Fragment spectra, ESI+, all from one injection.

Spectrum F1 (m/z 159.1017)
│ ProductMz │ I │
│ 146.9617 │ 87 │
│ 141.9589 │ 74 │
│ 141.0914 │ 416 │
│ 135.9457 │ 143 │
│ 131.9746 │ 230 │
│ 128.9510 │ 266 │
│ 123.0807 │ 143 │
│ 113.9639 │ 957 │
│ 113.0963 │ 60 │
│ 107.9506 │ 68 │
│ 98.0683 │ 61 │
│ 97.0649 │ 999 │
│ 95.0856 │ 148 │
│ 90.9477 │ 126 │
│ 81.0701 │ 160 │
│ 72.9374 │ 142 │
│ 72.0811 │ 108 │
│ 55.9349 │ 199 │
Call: C8H15O3+; most likely C8H14O3 as [M+H]+. No structure assigned. Much of the strong signal is not assigned to this ion. It comes off at 1.3 min.

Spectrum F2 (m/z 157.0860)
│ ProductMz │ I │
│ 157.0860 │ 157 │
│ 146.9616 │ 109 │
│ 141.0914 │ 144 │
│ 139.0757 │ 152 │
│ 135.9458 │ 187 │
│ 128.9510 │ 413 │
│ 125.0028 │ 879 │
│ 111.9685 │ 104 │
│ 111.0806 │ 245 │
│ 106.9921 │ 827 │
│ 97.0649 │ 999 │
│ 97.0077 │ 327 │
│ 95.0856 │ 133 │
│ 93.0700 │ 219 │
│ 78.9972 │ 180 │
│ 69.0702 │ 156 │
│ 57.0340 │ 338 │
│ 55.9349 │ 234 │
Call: C8H13O3+; most likely C8H12O3 as [M+H]+. No structure assigned. Much of the strong signal is not assigned to this ion. It comes off at 1.3 min.

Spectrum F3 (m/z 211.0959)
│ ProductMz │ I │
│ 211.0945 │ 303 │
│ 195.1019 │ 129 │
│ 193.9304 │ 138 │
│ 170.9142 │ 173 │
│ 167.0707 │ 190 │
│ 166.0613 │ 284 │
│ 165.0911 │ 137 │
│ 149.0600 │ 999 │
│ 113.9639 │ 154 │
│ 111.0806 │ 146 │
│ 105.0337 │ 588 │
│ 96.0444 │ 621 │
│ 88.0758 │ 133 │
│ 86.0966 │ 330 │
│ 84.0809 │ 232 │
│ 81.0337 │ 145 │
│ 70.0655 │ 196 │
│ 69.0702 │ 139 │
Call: Mass differences fit CH2O2 to 165.0911. Fragments with one fitting formula: 111.0806 C7H11O+, 88.0758 C4H10NO+, 81.0337 C5H5O+, 70.0655 C4H8N+, 69.0702 C5H9+. Often a marker: 70.0655 (proline immonium); isomers are possible. It comes off at 1.3 min.

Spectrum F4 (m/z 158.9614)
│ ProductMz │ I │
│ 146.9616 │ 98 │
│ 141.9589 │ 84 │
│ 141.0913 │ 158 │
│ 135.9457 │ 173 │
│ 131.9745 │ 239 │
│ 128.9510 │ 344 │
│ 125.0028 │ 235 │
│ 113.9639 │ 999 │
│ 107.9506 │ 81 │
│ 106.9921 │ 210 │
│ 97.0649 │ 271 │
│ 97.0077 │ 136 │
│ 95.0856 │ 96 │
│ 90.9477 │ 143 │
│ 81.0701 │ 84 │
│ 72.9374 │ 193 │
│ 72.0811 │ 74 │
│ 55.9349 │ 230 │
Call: Reads as inorganic or metal-containing ion. It comes off at 1.3 min.

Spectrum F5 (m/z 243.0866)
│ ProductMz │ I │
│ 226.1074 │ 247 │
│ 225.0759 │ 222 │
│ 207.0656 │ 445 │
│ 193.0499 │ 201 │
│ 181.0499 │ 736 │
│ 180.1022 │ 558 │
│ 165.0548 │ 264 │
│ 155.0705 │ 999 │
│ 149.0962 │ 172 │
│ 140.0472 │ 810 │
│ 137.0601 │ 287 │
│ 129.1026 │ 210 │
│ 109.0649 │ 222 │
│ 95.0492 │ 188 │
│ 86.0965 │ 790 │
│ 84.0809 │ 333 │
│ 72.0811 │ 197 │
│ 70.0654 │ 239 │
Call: Mass differences fit H2O to 225.0759, 2 H2O to 207.0656. Fragments with one fitting formula: 155.0705 C8H11O3+, 109.0649 C7H9O+, 95.0492 C6H7O+, 84.0809 C5H10N+, 72.0811 C4H10N+, 70.0654 C4H8N+. Often a marker: 84.0809 (lysine or pipecolate immonium), 70.0654 (proline immonium); isomers are possible. It comes off at 1.3 min.

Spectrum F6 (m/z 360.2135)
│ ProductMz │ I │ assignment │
│ 325.1763 │ 44 │ C16H25N2O5+ (H2O + NH3 lost) │
│ 307.1647 │ 109 │ C16H23N2O4+ (2 H2O + NH3 lost) │
│ 247.1288 │ 81 │ C10H19N2O5+ │
│ 228.1789 │ 22 │  │
│ 227.1755 │ 123 │ C12H23N2O2+ │
│ 200.1847 │ 32 │  │
│ 200.1285 │ 128 │ C10H18NO3+ │
│ 199.1810 │ 279 │ C11H23N2O+ │
│ 170.0814 │ 23 │  │
│ 164.1074 │ 27 │  │
│ 129.1028 │ 52 │ C6H13N2O+ │
│ 116.0710 │ 47 │ C5H10NO2+ │
│ 87.1000 │ 47 │  │
│ 86.0965 │ 999 │ C5H12N+ │
│ 84.0811 │ 42 │ C5H10N+ │
│ 72.0812 │ 41 │ C4H10N+ │
│ 70.0656 │ 51 │ C4H8N+ │
│ 70.0291 │ 28 │  │
Call: [M+H]+ of C16H29N3O6; a weak lead is Leu-Leu-Asp, CC(C)CC(N)C(=O)NC(CC(C)C)C(=O)NC(CC(=O)O)C(=O)O or something close to it. It comes off at 1.3 min.
Chance of each structure for C16H29N3O6 [M+H]+: Leu-Leu-Asp, CC(C)CC(N)C(=O)NC(CC(C)C)C(=O)NC(CC(=O)O)C(=O)O: 0.30 | Leu-Ile-Asp, CCC(C)C(NC(=O)C(N)CC(C)C)C(=O)NC(CC(=O)O)C(=O)O: 0.07 | Ile-Leu-Asp, CCC(C)C(N)C(=O)NC(CC(C)C)C(=O)NC(CC(=O)O)C(=O)O: 0.05 | Ile-Ile-Asp, CCC(C)C(N)C(=O)NC(C(=O)NC(CC(=O)O)C(=O)O)C(C)CC: 0.05 | other: 0.53

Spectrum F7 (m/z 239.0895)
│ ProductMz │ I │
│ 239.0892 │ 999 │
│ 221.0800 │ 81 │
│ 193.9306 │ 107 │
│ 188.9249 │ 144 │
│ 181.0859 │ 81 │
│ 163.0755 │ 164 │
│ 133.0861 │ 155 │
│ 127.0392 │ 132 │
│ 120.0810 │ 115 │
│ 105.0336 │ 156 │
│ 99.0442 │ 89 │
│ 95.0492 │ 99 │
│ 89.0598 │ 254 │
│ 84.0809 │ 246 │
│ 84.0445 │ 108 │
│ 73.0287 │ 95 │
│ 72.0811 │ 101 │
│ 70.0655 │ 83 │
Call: Mass differences fit H2O to 221.0800. Fragments with one fitting formula: 133.0861 C6H13O3+, 127.0392 C6H7O3+, 120.0810 C8H10N+, 99.0442 C5H7O2+, 95.0492 C6H7O+, 89.0598 C4H9O2+, 84.0809 C5H10N+, 84.0445 C4H6NO+, 73.0287 C3H5O2+, 72.0811 C4H10N+, 70.0655 C4H8N+. Often a marker: 133.0861 (polyethylene glycol unit), 120.0810 (phenylalanine immonium), 89.0598 (polyethylene glycol unit); isomers are possible. It comes off at 1.3 min.

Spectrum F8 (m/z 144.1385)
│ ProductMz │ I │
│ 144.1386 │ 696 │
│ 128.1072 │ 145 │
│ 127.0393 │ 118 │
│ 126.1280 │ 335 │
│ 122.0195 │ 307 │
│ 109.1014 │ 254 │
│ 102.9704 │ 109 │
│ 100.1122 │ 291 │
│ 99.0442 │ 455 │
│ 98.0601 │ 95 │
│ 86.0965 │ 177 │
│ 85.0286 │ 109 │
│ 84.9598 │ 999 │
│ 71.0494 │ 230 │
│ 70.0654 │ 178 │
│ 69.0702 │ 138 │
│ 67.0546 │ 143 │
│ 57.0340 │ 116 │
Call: C8H18NO+; most likely C8H17NO as [M+H]+. No structure assigned. It comes off at 1.4 min.

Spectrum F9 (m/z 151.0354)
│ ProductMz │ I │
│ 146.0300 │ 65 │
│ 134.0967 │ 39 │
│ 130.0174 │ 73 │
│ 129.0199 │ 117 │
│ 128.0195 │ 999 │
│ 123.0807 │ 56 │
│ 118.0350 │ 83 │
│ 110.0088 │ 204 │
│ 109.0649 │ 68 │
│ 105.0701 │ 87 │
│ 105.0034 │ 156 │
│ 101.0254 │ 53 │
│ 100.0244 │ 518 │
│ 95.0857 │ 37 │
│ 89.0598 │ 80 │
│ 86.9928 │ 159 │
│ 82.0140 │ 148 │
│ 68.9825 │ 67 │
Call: Probably not a sample metabolite as such: magnesium adduct ion, MgC5H7N2O2+. It comes off at 1.4 min.

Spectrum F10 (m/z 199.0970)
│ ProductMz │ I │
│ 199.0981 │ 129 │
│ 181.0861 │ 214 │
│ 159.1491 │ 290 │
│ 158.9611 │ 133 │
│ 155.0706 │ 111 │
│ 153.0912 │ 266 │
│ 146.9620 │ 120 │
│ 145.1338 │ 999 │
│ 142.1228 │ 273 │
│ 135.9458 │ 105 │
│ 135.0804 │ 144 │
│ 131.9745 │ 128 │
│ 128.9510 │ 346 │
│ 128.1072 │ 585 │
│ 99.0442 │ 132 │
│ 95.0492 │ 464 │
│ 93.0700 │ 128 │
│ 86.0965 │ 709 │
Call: Mass differences fit H2O to 181.0861, CH2O2 to 153.0912, CH2O2 + H2O to 135.0804. Fragments with one fitting formula: 155.0706 C8H11O3+, 135.0804 C9H11O+, 99.0442 C5H7O2+, 95.0492 C6H7O+, 93.0700 C7H9+. It comes off at 1.4 min.

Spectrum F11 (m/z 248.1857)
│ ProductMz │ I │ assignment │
│ 232.0967 │ 497 │  │
│ 214.0865 │ 183 │  │
│ 202.0868 │ 441 │  │
│ 195.1021 │ 317 │  │
│ 185.1171 │ 239 │ C10H17O3+ (C2H9NO lost) │
│ 172.0758 │ 259 │  │
│ 169.0861 │ 189 │  │
│ 167.1069 │ 999 │ C10H15O2+ (C2H11NO2 lost) │
│ 158.0965 │ 363 │  │
│ 149.0962 │ 258 │ C10H13O+ (C2H13NO3 lost) │
│ 141.0551 │ 168 │  │
│ 125.0963 │ 223 │ C8H13O+ │
│ 121.1013 │ 234 │ C9H13+ │
│ 120.0809 │ 610 │  │
│ 107.0857 │ 187 │ C8H11+ │
│ 102.0551 │ 185 │  │
│ 86.0965 │ 191 │  │
│ 85.0650 │ 738 │ C5H9O+ │
Call: Composition C12H26NO4+; not identified further. A better scan would help confirm this. It comes off at 1.4 min.

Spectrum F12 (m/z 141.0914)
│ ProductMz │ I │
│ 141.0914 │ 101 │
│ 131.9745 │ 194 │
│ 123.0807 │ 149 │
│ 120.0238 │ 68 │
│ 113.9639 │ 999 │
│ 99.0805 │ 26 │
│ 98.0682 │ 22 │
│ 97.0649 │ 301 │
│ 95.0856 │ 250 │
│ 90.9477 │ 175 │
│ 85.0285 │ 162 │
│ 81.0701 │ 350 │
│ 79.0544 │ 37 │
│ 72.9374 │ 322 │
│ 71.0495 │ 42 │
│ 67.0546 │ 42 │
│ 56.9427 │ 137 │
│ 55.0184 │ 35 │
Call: Composition C8H13O2+; not identified further. Much of the strong signal is not assigned to this ion. It comes off at 1.4 min.

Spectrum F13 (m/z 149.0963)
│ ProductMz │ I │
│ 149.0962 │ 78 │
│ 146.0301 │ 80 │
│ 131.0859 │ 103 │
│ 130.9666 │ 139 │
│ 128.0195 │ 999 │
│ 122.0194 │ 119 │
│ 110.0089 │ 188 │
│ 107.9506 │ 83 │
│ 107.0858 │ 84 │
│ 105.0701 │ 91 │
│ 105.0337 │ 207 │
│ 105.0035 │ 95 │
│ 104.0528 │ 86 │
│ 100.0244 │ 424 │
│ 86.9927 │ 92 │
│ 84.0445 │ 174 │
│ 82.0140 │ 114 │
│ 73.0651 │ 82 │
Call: Ion formula probably C10H13O+. May be an in-source fragment. Much of the strong signal is not assigned to this ion. It comes off at 1.4 min.

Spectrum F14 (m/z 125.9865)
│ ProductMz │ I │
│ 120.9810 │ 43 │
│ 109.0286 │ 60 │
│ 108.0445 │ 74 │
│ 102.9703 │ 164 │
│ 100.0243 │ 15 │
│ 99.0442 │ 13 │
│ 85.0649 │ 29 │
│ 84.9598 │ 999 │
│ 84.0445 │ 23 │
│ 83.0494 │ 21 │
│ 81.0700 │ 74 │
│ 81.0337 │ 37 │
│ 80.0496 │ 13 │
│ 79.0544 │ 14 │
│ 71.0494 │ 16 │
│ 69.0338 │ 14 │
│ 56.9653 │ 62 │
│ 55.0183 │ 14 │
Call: Probably not a sample metabolite as such: calcium adduct ion, CaC3H4NO2+. It comes off at 1.5 min.

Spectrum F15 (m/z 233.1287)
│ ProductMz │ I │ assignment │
│ 233.1287 │ 59 │ C13H17N2O2+ precursor │
│ 211.9409 │ 31 │  │
│ 199.0970 │ 26 │  │
│ 193.9305 │ 81 │  │
│ 189.0742 │ 79 │  │
│ 188.0710 │ 603 │ C11H10NO2+ (C2H7N lost) │
│ 181.0859 │ 58 │  │
│ 146.0603 │ 293 │ C9H8NO+ (C4H9NO lost) │
│ 144.0811 │ 49 │ C10H10N+ (C3H7NO2 lost) │
│ 113.9638 │ 90 │  │
│ 103.0582 │ 41 │  │
│ 102.0550 │ 999 │ C4H8NO2+ (piece *C(C(=O)O)N(C)C) │
│ 99.0440 │ 28 │  │
│ 86.0966 │ 52 │ C5H12N+ │
│ 84.0810 │ 33 │  │
│ 74.0603 │ 70 │ C3H8NO+ │
│ 72.0811 │ 23 │  │
│ 61.0401 │ 28 │  │
Call: [M+H]+ of C13H16N2O2, probably 2-(dimethylamino)-3-(1H-indol-3-yl)propanoic acid, CN(C)C(Cc1c[nH]c2ccccc12)C(=O)O. It comes off at 1.5 min.
Chance of each structure for C13H16N2O2 [M+H]+: 2-(dimethylamino)-3-(1H-indol-3-yl)propanoic acid, CN(C)C(Cc1c[nH]c2ccccc12)C(=O)O: 0.70 | other: 0.30

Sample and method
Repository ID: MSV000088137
